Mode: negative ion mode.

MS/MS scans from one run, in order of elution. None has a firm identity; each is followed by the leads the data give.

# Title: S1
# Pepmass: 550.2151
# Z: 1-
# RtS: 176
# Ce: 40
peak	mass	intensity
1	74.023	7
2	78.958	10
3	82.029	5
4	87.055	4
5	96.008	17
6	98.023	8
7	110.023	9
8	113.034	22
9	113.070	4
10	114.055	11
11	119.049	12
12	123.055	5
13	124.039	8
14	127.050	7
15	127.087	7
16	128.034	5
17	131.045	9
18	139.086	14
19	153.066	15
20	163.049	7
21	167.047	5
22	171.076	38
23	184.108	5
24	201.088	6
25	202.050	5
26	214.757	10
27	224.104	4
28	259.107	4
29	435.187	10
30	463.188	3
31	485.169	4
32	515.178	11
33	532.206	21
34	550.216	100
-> Fragments with one fitting formula: 113.034 C4H5N2O2-, 110.023 C5H4NO2-, 87.055 C3H7N2O-, 82.029 C4H4NO-, 74.023 C2H4NO2-. Often a marker: 74.023 (glycinate); isomers are possible. Formula: undetermined. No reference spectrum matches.

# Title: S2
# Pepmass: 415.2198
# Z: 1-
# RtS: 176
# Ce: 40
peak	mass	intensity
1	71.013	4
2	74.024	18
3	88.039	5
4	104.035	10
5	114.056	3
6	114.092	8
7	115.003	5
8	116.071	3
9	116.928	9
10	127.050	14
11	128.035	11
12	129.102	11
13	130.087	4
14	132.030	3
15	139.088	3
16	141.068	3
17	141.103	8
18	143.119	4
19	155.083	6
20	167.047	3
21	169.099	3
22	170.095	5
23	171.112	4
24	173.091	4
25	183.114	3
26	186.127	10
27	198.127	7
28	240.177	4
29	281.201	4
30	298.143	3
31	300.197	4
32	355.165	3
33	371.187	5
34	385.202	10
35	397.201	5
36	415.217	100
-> Fragments with one fitting formula: 143.119 C7H15N2O-, 141.103 C7H13N2O-, 116.071 C5H10NO2-, 115.003 C4H3O4-, 114.056 C5H8NO2-, 104.035 C3H6NO3-, 88.039 C3H6NO2-, 74.024 C2H4NO2-, 71.013 C3H3O2-. Often a marker: 74.024 (glycinate); isomers are possible. Formula: undetermined. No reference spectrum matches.

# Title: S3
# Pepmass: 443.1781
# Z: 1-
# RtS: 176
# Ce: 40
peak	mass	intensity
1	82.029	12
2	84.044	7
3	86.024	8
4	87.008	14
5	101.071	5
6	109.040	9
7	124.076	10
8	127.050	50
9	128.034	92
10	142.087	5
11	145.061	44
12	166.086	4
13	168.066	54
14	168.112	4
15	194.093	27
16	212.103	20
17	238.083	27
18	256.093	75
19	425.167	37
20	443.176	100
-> Reads as magnesium adduct ion (MgC16H34NO9Cl-). (p = 0.53)

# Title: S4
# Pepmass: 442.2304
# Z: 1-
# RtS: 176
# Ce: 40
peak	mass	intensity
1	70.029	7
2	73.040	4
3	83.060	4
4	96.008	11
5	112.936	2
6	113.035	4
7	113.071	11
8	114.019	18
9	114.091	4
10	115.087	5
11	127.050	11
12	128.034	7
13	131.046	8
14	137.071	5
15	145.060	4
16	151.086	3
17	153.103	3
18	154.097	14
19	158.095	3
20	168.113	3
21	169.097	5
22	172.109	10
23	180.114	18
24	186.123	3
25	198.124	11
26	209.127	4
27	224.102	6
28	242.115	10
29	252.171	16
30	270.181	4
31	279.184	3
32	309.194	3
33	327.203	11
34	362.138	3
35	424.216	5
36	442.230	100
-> Neutral losses: H2O to 424.216. Fragments with one fitting formula: 153.103 C8H13N2O-, 145.060 C5H9N2O3-, 115.087 C5H11N2O-, 114.019 C4H4NO3-, 113.071 C5H9N2O-, 73.040 C2H5N2O-, 70.029 C3H4NO-. Formula candidates: C19H32N5O7- (score 0.36, explains 100%). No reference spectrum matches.

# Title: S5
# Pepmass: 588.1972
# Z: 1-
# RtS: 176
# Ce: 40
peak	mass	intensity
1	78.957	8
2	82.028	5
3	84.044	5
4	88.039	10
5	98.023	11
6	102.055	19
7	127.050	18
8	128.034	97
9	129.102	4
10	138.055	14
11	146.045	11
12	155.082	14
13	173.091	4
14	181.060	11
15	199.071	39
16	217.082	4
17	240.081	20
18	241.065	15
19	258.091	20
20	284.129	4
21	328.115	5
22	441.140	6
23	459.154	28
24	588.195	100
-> Neutral losses: C5H7NO3 to 459.154. Fragments with one fitting formula: 128.034 C5H6NO3-, 102.055 C4H8NO2-, 88.039 C3H6NO2-. Formula: undetermined. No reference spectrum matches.

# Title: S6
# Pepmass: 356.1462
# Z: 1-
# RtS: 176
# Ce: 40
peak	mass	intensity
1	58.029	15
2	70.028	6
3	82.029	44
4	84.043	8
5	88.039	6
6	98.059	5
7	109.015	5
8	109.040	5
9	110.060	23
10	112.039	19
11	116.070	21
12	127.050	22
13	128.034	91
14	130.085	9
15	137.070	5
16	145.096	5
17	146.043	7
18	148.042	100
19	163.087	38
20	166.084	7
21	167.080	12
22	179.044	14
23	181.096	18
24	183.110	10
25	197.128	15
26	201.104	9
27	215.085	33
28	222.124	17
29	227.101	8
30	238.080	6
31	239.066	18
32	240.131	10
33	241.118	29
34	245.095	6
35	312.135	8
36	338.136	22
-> C15H22N3O7-; most likely C15H23N3O7 as [M-H]-. No structure assigned. A better scan would help confirm this. (p = 0.92) The spectrum may be mixed.
Peak formulas, by exact mass: m/z 241.118 C11H17N2O4-; m/z 240.131 C11H18N3O3-; m/z 239.066 C10H11N2O5-; m/z 238.080 C10H12N3O4-; m/z 227.101 C10H15N2O4-; m/z 222.124 C11H16N3O2-; m/z 215.085 C5H15N2O7-; m/z 197.128 C10H17N2O2-; m/z 181.096 C9H13N2O2-; m/z 179.044 C8H7N2O3-; m/z 167.080 C8H11N2O2-; m/z 163.087 C9H11N2O-; m/z 145.096 C6H13N2O2-; m/z 137.070 C7H9N2O-; m/z 130.085 C6H12NO2-; m/z 128.034 C5H6NO3-; m/z 127.050 C5H7N2O2-; m/z 116.070 C5H10NO2-; m/z 112.039 C5H6NO2-; m/z 110.060 C6H8NO-; m/z 109.040 C5H5N2O-; m/z 88.039 C3H6NO2-; m/z 84.043 C4H6NO-; m/z 82.029 C4H4NO-; m/z 70.028 C3H4NO-; m/z 58.029 C2H4NO-

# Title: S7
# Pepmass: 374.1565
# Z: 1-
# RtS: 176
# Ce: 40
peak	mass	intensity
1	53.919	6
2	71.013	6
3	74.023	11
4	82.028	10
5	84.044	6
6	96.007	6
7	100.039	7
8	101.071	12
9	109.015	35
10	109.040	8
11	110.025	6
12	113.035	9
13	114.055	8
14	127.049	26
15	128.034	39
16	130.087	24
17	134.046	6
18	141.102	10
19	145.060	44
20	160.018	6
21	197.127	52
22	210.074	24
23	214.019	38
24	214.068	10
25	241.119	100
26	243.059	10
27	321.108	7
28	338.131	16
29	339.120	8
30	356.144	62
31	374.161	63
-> Neutral losses: H2O to 356.144, 2 H2O to 338.131. Formula candidates: C15H24N3O8- (score 0.75, explains 94%). Under C15H24N3O8-: peaks explained: 356.144 C15H22N3O7-, 338.131 C15H20N3O6-, 321.108 C15H17N2O6-, 243.059 C9H11N2O6-, 241.119 C11H17N2O4-, 210.074 C10H12NO4-, 197.127 C10H17N2O2-, 145.060 C5H9N2O3-, 141.102 C7H13N2O-, 134.046 C4H8NO4-, 130.087 C6H12NO2-, 128.034 C5H6NO3-, 127.049 C5H7N2O2-, 114.055 C5H8NO2-, 113.035 C4H5N2O2-, 110.025 C5H4NO2-, 109.040 C5H5N2O-, 101.071 C4H9N2O-, 100.039 C4H6NO2-, 96.007 C4H2NO2-, 84.044 C4H6NO-, 82.028 C4H4NO-, 74.023 C2H4NO2-, 71.013 C3H3O2-. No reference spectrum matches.

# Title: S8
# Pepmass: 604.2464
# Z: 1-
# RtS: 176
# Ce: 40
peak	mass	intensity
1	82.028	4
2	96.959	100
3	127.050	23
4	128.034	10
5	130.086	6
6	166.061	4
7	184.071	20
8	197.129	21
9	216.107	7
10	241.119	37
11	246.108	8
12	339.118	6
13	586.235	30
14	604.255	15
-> C24H38N5O13-; most likely C24H39N5O13 as [M-H]-. No structure assigned. A better scan would help confirm this. (p = 0.92).
Peak formulas, by exact mass: m/z 586.235 C24H36N5O12-; m/z 339.118 C15H19N2O7-; m/z 246.108 C9H16N3O5-; m/z 241.119 C11H17N2O4-; m/z 216.107 C7H14N5O3-; m/z 197.129 C10H17N2O2-; m/z 184.071 C7H10N3O3-; m/z 166.061 C7H8N3O2-; m/z 130.086 C6H12NO2-; m/z 128.034 C5H6NO3-; m/z 127.050 C5H7N2O2-; m/z 82.028 C4H4NO-
